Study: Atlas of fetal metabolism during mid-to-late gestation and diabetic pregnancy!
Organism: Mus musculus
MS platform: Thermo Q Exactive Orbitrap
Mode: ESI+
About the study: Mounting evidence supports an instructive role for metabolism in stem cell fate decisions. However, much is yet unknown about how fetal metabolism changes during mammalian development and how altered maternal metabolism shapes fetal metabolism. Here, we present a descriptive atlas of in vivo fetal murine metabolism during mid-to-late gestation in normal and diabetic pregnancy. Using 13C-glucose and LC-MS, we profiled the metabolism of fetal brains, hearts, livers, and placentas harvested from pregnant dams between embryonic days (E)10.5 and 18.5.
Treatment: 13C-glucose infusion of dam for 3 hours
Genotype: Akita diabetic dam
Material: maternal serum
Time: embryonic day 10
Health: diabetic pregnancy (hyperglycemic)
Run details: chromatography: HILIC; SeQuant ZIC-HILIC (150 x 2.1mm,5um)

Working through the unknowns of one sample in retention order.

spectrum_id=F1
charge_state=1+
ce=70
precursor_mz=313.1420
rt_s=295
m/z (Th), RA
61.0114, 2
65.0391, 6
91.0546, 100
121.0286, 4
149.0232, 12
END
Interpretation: Likely Benzyl butyl phthalate, CCCCOC(=O)c1ccccc1C(=O)OCc1ccccc1 or a close isomer (C19H20O4, [M+H]+). Likely class: Benzene and substituted derivatives. Estimated probability 0.84.
Chance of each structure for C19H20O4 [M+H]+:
- Benzyl butyl phthalate, CCCCOC(=O)c1ccccc1C(=O)OCc1ccccc1 0.84
- none of these 0.16
Peak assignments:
- 65.0391 C5H5+
- 91.0546 C7H7+
- 121.0286 C7H5O2+ (loss of C12H16O2)
- 149.0232 C8H5O3+ (loss of C11H16O)

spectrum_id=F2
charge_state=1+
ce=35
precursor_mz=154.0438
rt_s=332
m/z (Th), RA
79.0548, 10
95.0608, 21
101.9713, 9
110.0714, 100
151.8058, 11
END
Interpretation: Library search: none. No confident formula. By mass alone: 95.0608 C5H7N2+, 79.0548 C6H7+.

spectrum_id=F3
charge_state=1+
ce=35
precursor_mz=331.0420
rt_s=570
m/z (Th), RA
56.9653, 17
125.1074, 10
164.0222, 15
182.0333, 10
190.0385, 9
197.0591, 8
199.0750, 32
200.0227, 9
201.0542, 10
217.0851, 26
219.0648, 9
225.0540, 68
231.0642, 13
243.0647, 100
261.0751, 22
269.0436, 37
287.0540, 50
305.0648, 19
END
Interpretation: Tentative composition C10H12N4O7P+. This ion alone may not settle the call. Estimated probability 0.63.
Peak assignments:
- 164.0222 C3H7N3O3P+ (loss of C7H5NO4)
- 190.0385 C5H9N3O3P+ (loss of C5H3NO4)
- 200.0227 C6H7N3O3P+ (loss of C4H5NO4)
- 231.0642 C7H12N4O3P+ (loss of C3O4)
- 243.0647 C8H12N4O3P+ (loss of C2O4)
- 269.0436 C9H10N4O4P+ (loss of CH2O3)
- 287.0540 C9H12N4O5P+ (loss of CO2)

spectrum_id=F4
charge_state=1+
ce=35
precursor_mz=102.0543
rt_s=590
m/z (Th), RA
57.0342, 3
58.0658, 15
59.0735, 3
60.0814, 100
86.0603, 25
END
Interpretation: Tentative composition C4H8NO2+. Much of the strong signal is not assigned to this ion.

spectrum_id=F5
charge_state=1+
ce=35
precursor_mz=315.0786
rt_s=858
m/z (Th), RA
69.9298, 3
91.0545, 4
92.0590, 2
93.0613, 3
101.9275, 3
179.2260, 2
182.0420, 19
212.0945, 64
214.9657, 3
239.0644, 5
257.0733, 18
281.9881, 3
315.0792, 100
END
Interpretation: Composition C10H16N2NaO8+; not identified further.
